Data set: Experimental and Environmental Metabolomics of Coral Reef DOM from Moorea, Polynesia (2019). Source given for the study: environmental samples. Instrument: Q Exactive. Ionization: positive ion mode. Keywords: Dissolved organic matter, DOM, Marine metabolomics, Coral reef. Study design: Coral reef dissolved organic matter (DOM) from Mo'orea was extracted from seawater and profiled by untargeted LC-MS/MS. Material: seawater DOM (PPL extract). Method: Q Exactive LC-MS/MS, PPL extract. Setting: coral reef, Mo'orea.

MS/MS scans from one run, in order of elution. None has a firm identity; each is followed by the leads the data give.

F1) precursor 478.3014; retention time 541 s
112.112 100 | 215.128 67 <C11H19O4+> | 161.081 38 <C7H13O4+> |
111.044 36 <C6H7O2+> | 143.070 33 <C7H11O3+> | 201.112 31 <C10H17O4+> |
129.055 26 | 350.306 21 | 133.101 18 <C10H13+> |
101.060 16 <C5H9O2+> | 361.186 15 <C17H29O8+> | 147.065 14 <C6H11O4+> |
89.060 13 <C4H9O2+> | 99.044 12 <C5H7O2+> | 478.302 11 <C23H44NO9+ precursor> |
183.102 9 <C10H15O3+> | 115.076 8 <C6H11O2+> | 243.159 8 <C13H23O4+> |
151.112 8 <C10H15O+> | 93.070 8 <C7H9+> | 189.112 7 <C9H17O4+> |
97.101 6 <C7H13+> | 233.138 5 <C11H21O5+> | 135.117 5 <C10H15+> |
311.206 5 <C14H31O7+> | 99.080 5 <C6H11O+> | 177.113 5 <C8H17O4+> |
329.159 4
Assignment: Best ion formula, uncertain: C23H44NO9+.

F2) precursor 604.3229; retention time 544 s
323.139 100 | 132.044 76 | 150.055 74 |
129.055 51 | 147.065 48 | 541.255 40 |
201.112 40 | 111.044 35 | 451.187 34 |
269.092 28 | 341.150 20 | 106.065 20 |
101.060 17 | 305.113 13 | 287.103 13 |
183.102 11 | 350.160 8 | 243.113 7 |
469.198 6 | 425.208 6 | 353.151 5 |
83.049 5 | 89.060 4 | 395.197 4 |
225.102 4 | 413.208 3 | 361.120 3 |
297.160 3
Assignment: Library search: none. Ranked ion formulas (unconfirmed): C31H46N3O9+ (92% of fragment height). Assuming C31H46N3O9+: peaks explained: 541.255 C29H37N2O8+, 425.208 C24H29N2O5+, 353.151 C20H21N2O4+, 350.160 C18H24NO6+, 341.150 C19H21N2O4+, 323.139 C19H19N2O3+, 305.113 C15H17N2O5+, 287.103 C15H15N2O4+, 269.092 C15H13N2O3+, 243.113 C14H15N2O2+, 201.112 C10H17O4+, 183.102 C10H15O3+, 150.055 C8H8NO2+, 147.065 C6H11O4+, 132.044 C8H6NO+, 111.044 C6H7O2+, 106.065 C7H8N+, 101.060 C5H9O2+, 83.049 C5H7O+.

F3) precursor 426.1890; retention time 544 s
263.105 100 <C16H16NaO2+> | 111.044 83 <C6H7O2+> | 209.058 64 <C12H10NaO2+> |
129.055 58 | 201.112 52 <C10H17O4+> | 191.047 27 <C12H8NaO+> |
147.065 20 <C6H11O4+> | 183.102 20 <C10H15O3+> | 101.060 18 <C5H9O2+> |
163.052 14 | 83.049 14 <C5H7O+> | 145.041 5 |
329.160 4 | 171.138 3 | 409.162 3
Assignment: Best ion formula, uncertain: C22H29NNaO6+. This ion alone may not settle the call.

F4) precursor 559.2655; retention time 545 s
132.044 100 <C8H6NO+> | 323.139 96 <C19H19N2O3+> | 150.055 92 <C8H8NO2+> |
129.055 60 | 147.065 54 <C6H11O4+> | 111.044 46 <C6H7O2+> |
201.112 33 <C10H17O4+> | 106.065 29 <C7H8N+> | 101.060 26 <C5H9O2+> |
269.092 25 <C15H13N2O3+> | 341.150 18 <C19H21N2O4+> | 183.102 12 <C10H15O3+> |
451.187 9 | 541.255 9 <C29H37N2O8+ loss of H2O> | 305.113 7 <C15H17N2O5+> |
83.049 7 <C5H7O+> | 287.103 6 <C15H15N2O4+> | 243.113 6 <C14H15N2O2+> |
225.102 5 <C14H13N2O+> | 350.160 3 | 361.119 3 |
353.150 3 | 251.082 3
Assignment: Ion C29H39N2O9+, likely [M+H]+ of C29H38N2O9; structure open.

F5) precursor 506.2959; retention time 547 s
115.076 100 <C6H11O2+> | 201.112 96 <C10H17O4+> | 111.044 95 <C6H7O2+> |
129.055 62 | 147.065 37 <C6H11O4+> | 261.134 29 <C12H21O6+> |
183.102 28 <C10H15O3+> | 289.128 25 <C13H21O7+> | 101.060 23 <C5H9O2+> |
143.070 23 <C7H11O3+> | 315.181 21 <C16H27O6+> | 99.044 20 <C5H7O2+> |
343.176 20 <C17H27O7+> | 506.293 17 <C24H44NO10+ precursor> | 329.160 10 <C16H25O7+> |
93.070 9 <C7H9+> | 123.081 9 <C8H11O+> | 83.049 9 <C5H7O+> |
111.081 8 <C7H11O+> | 95.086 8 <C7H11+> | 81.070 8 <C6H9+> |
461.241 8 | 129.091 8 <C7H13O2+> | 333.191 7 <C16H29O7+> |
109.065 7 <C7H9O+> | 107.086 7 <C8H11+> | 109.101 7 <C8H13+> |
271.118 7 <C13H19O6+>
Assignment: Ion C24H44NO10+, likely [M+NH4]+ of C24H40O10; structure open.

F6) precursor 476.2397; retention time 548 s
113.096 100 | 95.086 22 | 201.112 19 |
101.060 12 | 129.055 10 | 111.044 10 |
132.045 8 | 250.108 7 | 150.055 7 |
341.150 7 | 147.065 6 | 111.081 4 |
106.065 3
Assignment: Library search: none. Ranked ion formulas (unconfirmed): C24H34N3O7+ (98% of fragment height). Low-mass fragments fit 147.065 C6H11O4+, 113.096 C7H13O+, 111.044 C6H7O2+, 101.060 C5H9O2+, 95.086 C7H11+.

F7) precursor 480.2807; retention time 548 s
201.112 100 <C10H17O4+> | 111.044 38 <C6H7O2+> | 129.055 37 |
101.060 15 <C5H9O2+> | 183.102 12 <C10H15O3+> | 329.160 11 |
147.065 9 <C6H11O4+> | 311.149 4 | 83.049 3
Assignment: Tentatively O=C(CCCCC(=O)OCCCCOC(=O)CCC(=O)OCCCCO)OCCCCO or a related isomer (C22H38O10, [M+NH4]+).

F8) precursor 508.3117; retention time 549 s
201.112 100 <C10H17O4+ from *C(=O)CCCCC(=O)OCCCCO> | 111.044 84 <C6H7O2+> | 129.055 73 |
143.070 39 <C7H11O3+> | 215.128 39 <C11H19O4+> | 161.081 38 <C7H13O4+> |
147.065 34 <C6H11O4+> | 259.118 27 <C12H19O6+> | 101.060 26 <C5H9O2+> |
183.102 23 <C10H15O3+> | 187.060 22 <C8H11O5+> | 329.160 19 |
83.049 17 <C5H7O+> | 115.075 15 <C6H11O2+> | 508.310 6 <C24H46NO10+ precursor> |
119.085 4 <C9H11+> | 459.220 4 | 131.070 4 <C6H11O3+ from *CC(=O)OCCCCO> |
99.044 4 <C5H7O2+> | 97.065 4 | 141.054 4 |
311.148 4 | 401.220 3
Assignment: Likely O=C(CCCCC(=O)OCCCCOC(=O)CCCCC(=O)OCCCCO)OCCCCO (C24H42O10, [M+NH4]+). Class: Carboxylic acids and derivatives.
Ranked candidates for C24H42O10 [M+NH4]+: O=C(CCCCC(=O)OCCCCOC(=O)CCCCC(=O)OCCCCO)OCCCCO: 74%; other: 26%

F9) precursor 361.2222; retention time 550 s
143.107 100 <C8H15O2+> | 111.044 22 <C6H7O2+> | 129.055 19 |
101.060 14 <C5H9O2+> | 147.065 10 <C6H11O4+> | 89.060 10 <C4H9O2+> |
201.112 9 <C10H17O4+> | 215.128 7 <C11H19O4+> | 161.081 6 <C7H13O4+> |
143.070 6 <C7H11O3+> | 83.049 4 | 115.075 3
Assignment: Tentatively 6-[6-(6-hydroxyhexanoyloxy)hexanoyloxy]hexanoic acid, O=C(O)CCCCCOC(=O)CCCCCOC(=O)CCCCCO or a related isomer (C18H32O7, [M+H]+).

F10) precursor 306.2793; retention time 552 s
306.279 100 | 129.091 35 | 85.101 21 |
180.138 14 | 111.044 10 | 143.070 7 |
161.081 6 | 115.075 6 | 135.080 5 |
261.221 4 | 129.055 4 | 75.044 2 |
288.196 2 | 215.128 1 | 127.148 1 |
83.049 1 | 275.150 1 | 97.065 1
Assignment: Best ion formula, uncertain: C20H36NO+. A better scan would help confirm this.

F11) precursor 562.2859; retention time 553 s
173.081 100 <C8H13O4+> | 562.287 64 <C26H44NO12+ precursor> | 517.229 49 <C24H37O12+ loss of C2H7N> |
155.071 34 <C8H11O3+> | 111.044 24 <C6H7O2+> | 201.112 14 <C10H17O4+> |
129.055 9 | 127.076 9 <C7H11O2+> | 83.050 8 <C5H7O+> |
99.044 6 <C5H7O2+> | 109.065 6 <C7H9O+> | 345.155 4 <C16H25O8+> |
89.060 4 <C4H9O2+> | 107.085 4 | 101.060 4 |
147.065 4 | 143.107 4 | 217.106 3
Assignment: Best ion formula, uncertain: C26H44NO12+.

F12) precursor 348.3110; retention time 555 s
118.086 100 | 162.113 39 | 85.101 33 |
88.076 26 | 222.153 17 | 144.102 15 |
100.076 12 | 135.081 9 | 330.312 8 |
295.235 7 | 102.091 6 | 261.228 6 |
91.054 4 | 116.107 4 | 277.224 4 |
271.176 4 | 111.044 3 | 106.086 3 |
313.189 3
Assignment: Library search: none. Ranked ion formulas (unconfirmed): C19H42NO4+ (74% of fragment height). Assuming C19H42NO4+: main product ions: 162.113 C7H16NO3+, 135.081 C9H11O+, 85.101 C6H13+.

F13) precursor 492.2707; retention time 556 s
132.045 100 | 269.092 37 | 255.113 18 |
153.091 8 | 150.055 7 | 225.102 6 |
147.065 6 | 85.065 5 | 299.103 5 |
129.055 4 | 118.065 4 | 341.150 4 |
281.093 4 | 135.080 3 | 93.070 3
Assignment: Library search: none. Ranked ion formulas (unconfirmed): C25H38N3O7+ (89% of fragment height). The first would be C25H37N3O7 as [M+H]+. Assuming C25H38N3O7+: fragment formulas: 269.092 C15H13N2O3+, 255.113 C15H15N2O2+, 225.102 C14H13N2O+, 153.091 C9H13O2+, 150.055 C8H8NO2+, 147.065 C6H11O4+, 132.045 C8H6NO+, 85.065 C5H9O+.

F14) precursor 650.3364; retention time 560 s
201.112 100 <C10H17O4+> | 129.055 50 | 111.044 41 <C6H7O2+> |
147.065 31 <C6H11O4+> | 401.217 22 <C20H33O8+> | 183.102 21 <C10H15O3+> |
101.060 20 <C5H9O2+> | 329.160 15 <C16H25O7+> | 529.264 5 <C26H41O11+> |
311.149 4 <C16H23O6+> | 83.049 4 <C5H7O+> | 255.159 4
Assignment: Best ion formula, uncertain: C30H52NO14+.
Ranked candidates for C30H48O14 [M+NH4]+: O=C(O)CCCCC(=O)OCCCCOC(=O)CCCCC(=O)OCCCCOC(=O)CCCCC(=O)OCCCC(=O)O (in silico): 14%; other: 86%

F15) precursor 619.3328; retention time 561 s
201.112 100 <C10H17O4+> | 111.044 70 <C6H7O2+> | 129.055 63 |
101.060 28 <C5H9O2+> | 183.102 26 <C10H15O3+> | 147.065 19 <C6H11O4+> |
401.217 11 <C20H33O8+> | 329.160 9 <C16H25O7+> | 83.049 7 <C5H7O+> |
255.159 6 <C14H23O4+> | 311.149 3
Assignment: Ion C30H51O13+, likely [M+H]+ of C30H50O13; structure open.
Ranked candidates for C30H50O13 [M+H]+: O=C(O)CCCCC(=O)OCCCCOC(=O)CCCCC(=O)OCCCCOC(=O)CCCCC(=O)OCCCCO (in silico): 17%; other: 83%

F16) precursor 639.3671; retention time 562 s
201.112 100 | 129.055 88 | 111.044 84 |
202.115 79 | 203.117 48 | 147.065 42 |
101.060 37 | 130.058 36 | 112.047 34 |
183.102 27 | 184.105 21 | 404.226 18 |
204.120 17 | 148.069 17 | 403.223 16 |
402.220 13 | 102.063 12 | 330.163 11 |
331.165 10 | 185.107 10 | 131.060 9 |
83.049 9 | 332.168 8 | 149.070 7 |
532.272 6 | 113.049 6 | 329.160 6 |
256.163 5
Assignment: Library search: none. No confident formula. Low-mass fragments fit 147.065 C6H11O4+, 111.044 C6H7O2+, 101.060 C5H9O2+, 83.049 C5H7O+.

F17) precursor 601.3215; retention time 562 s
201.112 100 <C10H17O4+> | 129.055 72 | 111.044 70 <C6H7O2+> |
183.102 39 <C10H15O3+> | 147.065 36 <C6H11O4+> | 101.060 32 <C5H9O2+> |
255.159 13 <C14H23O4+> | 401.217 10 <C20H33O8+> | 83.049 8 <C5H7O+> |
329.160 7 <C16H25O7+> | 383.207 4
Assignment: [M+H]+ of C30H48O12; probably (AA-BD)3 cyclic, O=C1CCCCC(=O)OCCCCOC(=O)CCCCC(=O)OCCCCOC(=O)CCCCC(=O)OCCCCO1 or a near isomer. Class: Carboxylic acids and derivatives.
Ranked candidates for C30H48O12 [M+H]+: (AA-BD)3 cyclic, O=C1CCCCC(=O)OCCCCOC(=O)CCCCC(=O)OCCCCOC(=O)CCCCC(=O)OCCCCO1: 46%; other: 54%

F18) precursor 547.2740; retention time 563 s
201.112 100 <C10H17O4+> | 129.055 58 | 111.044 50 <C6H7O2+> |
147.065 41 <C6H11O4+> | 101.060 25 <C5H9O2+> | 183.102 24 <C10H15O3+> |
401.217 10 <C20H33O8+> | 329.160 8 <C16H25O7+> | 83.049 5 <C5H7O+> |
255.159 3 | 311.149 3
Assignment: Ion C26H43O12+, likely [M+H]+ of C26H42O12; structure open. Class: Carboxylic acids and derivatives.
Ranked candidates for C26H42O12 [M+H]+: O=C(O)CCCCC(=O)OCCCCOC(=O)CCCCC(=O)OCCCCOC(=O)CCCCC(=O)O (in silico): 16%; other: 84%

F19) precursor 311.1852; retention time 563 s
209.117 100 <C12H17O3+> | 237.112 82 <C13H17O4+ loss of C4H10O> | 255.123 15 <C13H19O5+ loss of C4H8> |
153.055 9 <C8H9O3+> | 293.175 7 <C17H25O4+ loss of H2O> | 311.186 5 <C17H27O5+ precursor> |
181.050 5 <C9H9O4+> | 191.107 4 <C12H15O2+> | 111.044 4 <C6H7O2+> |
181.122 3
Assignment: Ion C17H27O5+, likely [M+H]+ of C17H26O5; structure open.
